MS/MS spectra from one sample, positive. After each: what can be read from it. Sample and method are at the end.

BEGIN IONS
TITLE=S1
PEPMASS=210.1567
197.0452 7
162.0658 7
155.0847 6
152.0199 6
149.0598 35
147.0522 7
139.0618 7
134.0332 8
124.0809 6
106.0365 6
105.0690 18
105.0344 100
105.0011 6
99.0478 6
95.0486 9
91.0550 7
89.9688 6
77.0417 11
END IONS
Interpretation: No formula scored well. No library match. tR 3.2 min.

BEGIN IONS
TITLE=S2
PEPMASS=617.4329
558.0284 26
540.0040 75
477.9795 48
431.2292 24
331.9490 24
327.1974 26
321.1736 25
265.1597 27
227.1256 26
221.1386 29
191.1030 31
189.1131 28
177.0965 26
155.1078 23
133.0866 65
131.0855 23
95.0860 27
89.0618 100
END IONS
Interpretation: Small ions: 155.1078 C9H15O2+, 131.0855 C10H11+, 95.0860 C7H11+. No formula scored well. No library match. tR 6.4 min.

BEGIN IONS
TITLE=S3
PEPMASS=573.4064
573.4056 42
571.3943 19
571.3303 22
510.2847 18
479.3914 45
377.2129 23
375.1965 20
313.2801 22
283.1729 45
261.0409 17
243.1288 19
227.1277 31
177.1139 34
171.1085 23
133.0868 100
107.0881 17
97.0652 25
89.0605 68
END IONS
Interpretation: Small ions: 97.0652 C6H9O+, 89.0605 C4H9O2+. Often a marker: 89.0605 (polyethylene glycol unit); isomers are possible. No formula scored well. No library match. tR 6.4 min.

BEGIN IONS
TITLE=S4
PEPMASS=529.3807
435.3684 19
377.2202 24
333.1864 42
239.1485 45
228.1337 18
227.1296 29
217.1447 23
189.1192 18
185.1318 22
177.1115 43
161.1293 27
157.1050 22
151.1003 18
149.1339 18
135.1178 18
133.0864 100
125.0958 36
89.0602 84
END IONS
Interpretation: Small ions: 135.1178 C10H15+, 89.0602 C4H9O2+. Often a marker: 89.0602 (polyethylene glycol unit); isomers are possible. No formula scored well. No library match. tR 6.4 min.

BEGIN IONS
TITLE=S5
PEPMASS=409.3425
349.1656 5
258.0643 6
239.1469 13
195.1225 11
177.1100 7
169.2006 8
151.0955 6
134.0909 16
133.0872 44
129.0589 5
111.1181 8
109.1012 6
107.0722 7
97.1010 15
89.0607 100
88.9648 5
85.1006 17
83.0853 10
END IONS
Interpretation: Ion formula probably C24H45N2O3+. Estimated probability 0.57. tR 6.6 min.
Peak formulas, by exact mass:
83.0853 = C6H11+
85.1006 = C6H13+
97.1010 = C7H13+
109.1012 = C8H13+

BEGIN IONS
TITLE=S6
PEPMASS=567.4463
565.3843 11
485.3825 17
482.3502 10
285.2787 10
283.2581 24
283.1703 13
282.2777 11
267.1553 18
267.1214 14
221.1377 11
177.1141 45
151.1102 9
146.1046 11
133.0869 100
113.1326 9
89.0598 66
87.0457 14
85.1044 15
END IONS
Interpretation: Ion C30H63O9+, likely [M+H]+ of C30H62O9; structure open. Estimated probability 0.76. tR 7.2 min.
Candidates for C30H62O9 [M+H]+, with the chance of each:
CCCCCCCCCCCCCCOCCOCCOCCOCCOCCOCCOCCOCCO 0.43
CC(C)(C)OCCCCCCCCCCCCOCCOCCOCCOCCOCCOCCOCCO 0.03
something else 0.54
Peak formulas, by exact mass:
89.0598 = C4H9O2+
113.1326 = C8H17+
221.1377 = C10H21O5+
285.2787 = C18H37O2+
485.3825 = C28H53O6+ (C2H10O3 lost)

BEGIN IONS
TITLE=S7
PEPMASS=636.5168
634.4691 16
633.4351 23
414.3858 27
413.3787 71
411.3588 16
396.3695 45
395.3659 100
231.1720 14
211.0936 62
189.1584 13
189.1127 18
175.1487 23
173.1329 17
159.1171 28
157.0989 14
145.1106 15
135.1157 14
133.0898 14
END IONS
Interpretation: Small ions: 173.1329 C13H17+, 159.1171 C12H15+. No formula scored well. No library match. tR 8.8 min.

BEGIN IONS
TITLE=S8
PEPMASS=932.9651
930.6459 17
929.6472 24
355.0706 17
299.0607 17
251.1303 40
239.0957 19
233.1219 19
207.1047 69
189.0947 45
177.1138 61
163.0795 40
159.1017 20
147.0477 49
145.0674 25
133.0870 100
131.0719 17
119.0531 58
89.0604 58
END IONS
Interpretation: Small ions: 89.0604 C4H9O2+. Often a marker: 89.0604 (polyethylene glycol unit); isomers are possible. No formula scored well. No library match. tR 8.9 min.

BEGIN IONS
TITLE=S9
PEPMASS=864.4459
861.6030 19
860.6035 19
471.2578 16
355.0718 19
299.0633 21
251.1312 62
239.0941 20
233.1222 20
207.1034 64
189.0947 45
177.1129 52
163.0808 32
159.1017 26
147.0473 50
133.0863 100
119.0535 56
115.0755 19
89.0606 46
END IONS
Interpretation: Small ions: 89.0606 C4H9O2+. Often a marker: 89.0606 (polyethylene glycol unit); isomers are possible. No formula scored well. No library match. tR 9.0 min.

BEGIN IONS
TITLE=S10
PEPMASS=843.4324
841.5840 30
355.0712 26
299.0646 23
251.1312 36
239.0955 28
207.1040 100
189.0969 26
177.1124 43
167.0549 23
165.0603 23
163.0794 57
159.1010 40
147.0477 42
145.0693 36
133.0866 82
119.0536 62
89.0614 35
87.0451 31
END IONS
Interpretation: Small ions: 87.0451 C4H7O2+. No formula scored well. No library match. tR 9.0 min.

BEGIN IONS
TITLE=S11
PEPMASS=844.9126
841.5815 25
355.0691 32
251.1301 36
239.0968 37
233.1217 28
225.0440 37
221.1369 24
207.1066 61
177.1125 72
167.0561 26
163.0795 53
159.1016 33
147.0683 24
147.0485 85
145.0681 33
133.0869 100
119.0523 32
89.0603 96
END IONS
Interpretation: Small ions: 89.0603 C4H9O2+. Often a marker: 89.0603 (polyethylene glycol unit); isomers are possible. No formula scored well. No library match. tR 9.0 min.

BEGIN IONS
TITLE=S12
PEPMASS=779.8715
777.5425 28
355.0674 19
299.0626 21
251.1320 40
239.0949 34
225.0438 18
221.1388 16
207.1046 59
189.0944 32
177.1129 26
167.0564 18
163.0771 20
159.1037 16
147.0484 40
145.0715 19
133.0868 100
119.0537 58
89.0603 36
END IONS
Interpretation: Small ions: 89.0603 C4H9O2+. Often a marker: 89.0603 (polyethylene glycol unit); isomers are possible. No formula scored well. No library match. tR 9.0 min.

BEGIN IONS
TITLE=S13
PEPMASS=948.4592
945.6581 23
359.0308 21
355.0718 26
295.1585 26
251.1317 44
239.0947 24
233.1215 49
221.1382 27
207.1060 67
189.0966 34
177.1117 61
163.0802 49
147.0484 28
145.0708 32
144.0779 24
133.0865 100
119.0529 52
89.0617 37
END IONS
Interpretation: No formula scored well. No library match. tR 9.4 min.

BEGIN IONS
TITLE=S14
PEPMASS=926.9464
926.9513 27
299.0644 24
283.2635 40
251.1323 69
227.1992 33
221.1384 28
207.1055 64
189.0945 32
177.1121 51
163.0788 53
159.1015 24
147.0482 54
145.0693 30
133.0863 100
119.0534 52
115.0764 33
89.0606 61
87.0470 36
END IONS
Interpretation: Small ions: 115.0764 C6H11O2+, 89.0606 C4H9O2+. Often a marker: 89.0606 (polyethylene glycol unit); isomers are possible. No formula scored well. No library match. tR 9.4 min.

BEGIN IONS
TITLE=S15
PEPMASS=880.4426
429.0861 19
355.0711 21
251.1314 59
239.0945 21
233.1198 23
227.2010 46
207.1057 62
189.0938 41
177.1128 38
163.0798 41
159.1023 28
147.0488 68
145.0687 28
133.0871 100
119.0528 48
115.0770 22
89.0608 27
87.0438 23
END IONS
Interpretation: Small ions: 159.1023 C8H15O3+, 89.0608 C4H9O2+, 87.0438 C4H7O2+. Often a marker: 89.0608 (polyethylene glycol unit); isomers are possible. No formula scored well. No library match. tR 9.4 min.

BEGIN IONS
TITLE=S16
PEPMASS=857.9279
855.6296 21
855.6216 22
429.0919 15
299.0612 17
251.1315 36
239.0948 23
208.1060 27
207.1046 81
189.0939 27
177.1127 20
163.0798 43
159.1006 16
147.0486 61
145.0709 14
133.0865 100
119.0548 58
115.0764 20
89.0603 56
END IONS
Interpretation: Small ions: 115.0764 C6H11O2+, 89.0603 C4H9O2+. Often a marker: 89.0603 (polyethylene glycol unit); isomers are possible. No formula scored well. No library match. tR 9.4 min.

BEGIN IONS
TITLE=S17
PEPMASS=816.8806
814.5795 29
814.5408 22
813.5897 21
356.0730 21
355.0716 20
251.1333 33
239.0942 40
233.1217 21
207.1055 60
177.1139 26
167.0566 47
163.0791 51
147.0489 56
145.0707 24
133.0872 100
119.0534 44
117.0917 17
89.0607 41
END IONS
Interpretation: Small ions: 117.0917 C6H13O2+, 89.0607 C4H9O2+. Often a marker: 89.0607 (polyethylene glycol unit); isomers are possible. No formula scored well. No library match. tR 9.5 min.

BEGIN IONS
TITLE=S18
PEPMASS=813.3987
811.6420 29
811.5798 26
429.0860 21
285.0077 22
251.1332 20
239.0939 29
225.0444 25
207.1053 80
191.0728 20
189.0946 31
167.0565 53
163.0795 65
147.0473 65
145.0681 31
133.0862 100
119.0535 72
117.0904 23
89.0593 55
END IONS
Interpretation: Small ions: 89.0593 C4H9O2+. Often a marker: 89.0593 (polyethylene glycol unit); isomers are possible. No formula scored well. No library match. tR 9.5 min.

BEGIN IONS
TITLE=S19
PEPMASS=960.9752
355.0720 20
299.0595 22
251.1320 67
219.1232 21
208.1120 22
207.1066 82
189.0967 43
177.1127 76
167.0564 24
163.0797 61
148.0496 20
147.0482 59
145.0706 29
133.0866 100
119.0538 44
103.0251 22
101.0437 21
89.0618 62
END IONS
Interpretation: No formula scored well. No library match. tR 9.8 min.

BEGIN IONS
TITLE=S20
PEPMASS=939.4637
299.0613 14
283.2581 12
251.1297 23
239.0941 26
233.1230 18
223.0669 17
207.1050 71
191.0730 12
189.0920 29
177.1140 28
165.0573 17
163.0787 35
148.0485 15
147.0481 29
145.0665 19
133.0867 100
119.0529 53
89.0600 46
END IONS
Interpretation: Small ions: 89.0600 C4H9O2+. Often a marker: 89.0600 (polyethylene glycol unit); isomers are possible. No formula scored well. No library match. tR 9.9 min.

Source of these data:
Organism or sample type: Homo sapiens
MS platform: maXis
Material: hand skin swab
Extract: methanol 100%
Clinical group: transplant recipients, chronic illness
Method: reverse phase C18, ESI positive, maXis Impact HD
Side: Left
Treatment: immunosuppressant therapy after organ transplant
Time: clinic visit
Dataset: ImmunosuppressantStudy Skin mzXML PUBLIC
